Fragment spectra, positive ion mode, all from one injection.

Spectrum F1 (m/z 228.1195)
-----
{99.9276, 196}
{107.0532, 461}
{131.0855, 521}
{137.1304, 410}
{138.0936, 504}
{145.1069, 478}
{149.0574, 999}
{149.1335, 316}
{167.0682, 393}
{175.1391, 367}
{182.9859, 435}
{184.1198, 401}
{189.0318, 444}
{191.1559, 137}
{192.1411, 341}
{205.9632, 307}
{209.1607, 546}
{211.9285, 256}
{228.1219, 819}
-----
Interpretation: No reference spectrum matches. No confident formula. Losses from the precursor: HCl to 192.1411. Small ions: 149.1335 C11H17+, 145.1069 C5H13N4O+. Retention time: 2.0 min.

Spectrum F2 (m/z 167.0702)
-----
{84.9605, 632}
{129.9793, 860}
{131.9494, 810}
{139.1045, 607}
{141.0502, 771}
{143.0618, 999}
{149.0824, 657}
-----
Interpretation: Tentative composition C9H11O3+. Some main peaks are unassigned, so the spectrum may be mixed. Retention time: 1.7 min.

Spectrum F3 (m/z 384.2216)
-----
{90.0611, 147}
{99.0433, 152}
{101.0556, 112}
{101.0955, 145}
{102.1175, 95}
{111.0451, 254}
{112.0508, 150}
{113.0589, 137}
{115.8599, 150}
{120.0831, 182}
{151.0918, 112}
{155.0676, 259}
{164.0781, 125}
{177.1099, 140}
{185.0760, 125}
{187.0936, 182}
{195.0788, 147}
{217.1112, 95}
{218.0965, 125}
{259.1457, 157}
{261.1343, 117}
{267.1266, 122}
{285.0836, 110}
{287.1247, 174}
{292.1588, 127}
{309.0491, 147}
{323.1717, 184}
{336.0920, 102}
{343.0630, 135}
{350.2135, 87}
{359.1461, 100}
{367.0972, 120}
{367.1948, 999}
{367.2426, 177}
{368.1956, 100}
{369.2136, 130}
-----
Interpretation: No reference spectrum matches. No confident formula. Losses from the precursor: NH3 to 367.1948. Small ions: 111.0451 C6H7O2+. Retention time: 2.3 min.

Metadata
Organism or sample type: Homo sapiens
MS platform: maXis
Sample metadata: clinical group: healthy; material: skin swab, Face; method: C18 positive ESI, maXis Q-TOF; treatment: personal products resumed; time: week 9
Study: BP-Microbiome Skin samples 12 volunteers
